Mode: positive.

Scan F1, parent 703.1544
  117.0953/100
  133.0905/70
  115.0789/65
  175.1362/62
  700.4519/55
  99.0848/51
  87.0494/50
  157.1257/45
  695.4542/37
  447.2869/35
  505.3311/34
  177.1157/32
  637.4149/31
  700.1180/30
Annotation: Likely siloxane background ion. This scan alone may not settle the call. (p = 0.89). Eluted at 569 s.

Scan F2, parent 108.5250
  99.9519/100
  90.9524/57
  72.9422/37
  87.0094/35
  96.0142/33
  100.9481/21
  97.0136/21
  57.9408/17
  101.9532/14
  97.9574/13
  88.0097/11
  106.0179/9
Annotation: Likely inorganic or metal-containing ion. (p = 0.80). Eluted at 743 s.

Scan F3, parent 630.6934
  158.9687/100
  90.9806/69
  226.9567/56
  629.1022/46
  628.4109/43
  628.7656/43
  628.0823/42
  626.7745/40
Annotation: Likely inorganic or metal-containing ion. This scan alone may not settle the call. (p = 0.76). Eluted at 695 s.

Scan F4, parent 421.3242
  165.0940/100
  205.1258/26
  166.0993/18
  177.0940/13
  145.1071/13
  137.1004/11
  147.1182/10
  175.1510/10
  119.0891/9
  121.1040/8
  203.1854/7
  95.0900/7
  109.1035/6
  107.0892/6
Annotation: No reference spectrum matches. No confident formula. Eluted at 460 s.

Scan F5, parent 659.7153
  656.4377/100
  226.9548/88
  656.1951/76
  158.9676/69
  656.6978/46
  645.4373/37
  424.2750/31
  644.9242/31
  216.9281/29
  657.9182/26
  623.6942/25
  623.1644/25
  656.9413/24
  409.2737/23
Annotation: Likely inorganic or metal-containing ion. This scan alone may not settle the call. (p = 0.75). Eluted at 730 s.

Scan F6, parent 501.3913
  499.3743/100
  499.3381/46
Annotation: Tentative composition C30H54NaO4+. Another ion of the same compound would help confirm this. Eluted at 486 s.

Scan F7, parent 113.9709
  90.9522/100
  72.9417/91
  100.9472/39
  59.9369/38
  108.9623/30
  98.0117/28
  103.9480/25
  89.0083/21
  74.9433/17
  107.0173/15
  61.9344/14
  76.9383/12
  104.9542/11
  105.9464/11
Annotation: Likely inorganic or metal-containing ion. (p = 0.80). Eluted at 741 s.

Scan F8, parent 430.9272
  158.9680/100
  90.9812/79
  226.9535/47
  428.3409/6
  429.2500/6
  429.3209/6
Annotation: Likely inorganic or metal-containing ion. (p = 0.80). Eluted at 733 s.

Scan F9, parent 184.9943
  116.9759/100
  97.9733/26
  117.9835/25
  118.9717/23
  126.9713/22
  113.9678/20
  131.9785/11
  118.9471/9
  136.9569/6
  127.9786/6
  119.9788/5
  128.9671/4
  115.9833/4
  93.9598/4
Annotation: Likely inorganic or metal-containing ion. (p = 0.80). Eluted at 741 s.

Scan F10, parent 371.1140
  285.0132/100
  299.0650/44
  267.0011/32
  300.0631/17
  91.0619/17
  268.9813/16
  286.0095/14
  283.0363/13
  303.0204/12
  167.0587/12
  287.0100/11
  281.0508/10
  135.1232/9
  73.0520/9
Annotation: Likely siloxane background ion. (p = 0.95). Eluted at 511 s.

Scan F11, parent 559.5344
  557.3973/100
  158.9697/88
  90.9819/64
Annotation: Likely inorganic or metal-containing ion. This scan alone may not settle the call. (p = 0.77). Eluted at 694 s.

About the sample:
Organism or sample type: Mus musculus
MS platform: impact
Preparation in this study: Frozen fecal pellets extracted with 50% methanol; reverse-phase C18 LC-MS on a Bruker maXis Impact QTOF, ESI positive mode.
Run details: health: Chagas disease (infected); time: day 0 post-infection; method: LC-MS C18 positive ESI, maXis Impact; treatment: Trypanosoma cruzi infection (CL+Luc); latitude and longitude as deposited: 32.84 N, 117.26 W; infection phase: pre; extract: 50% methanol; material: feces
Tags: Chagas, fecal, Trypanosoma cruzi
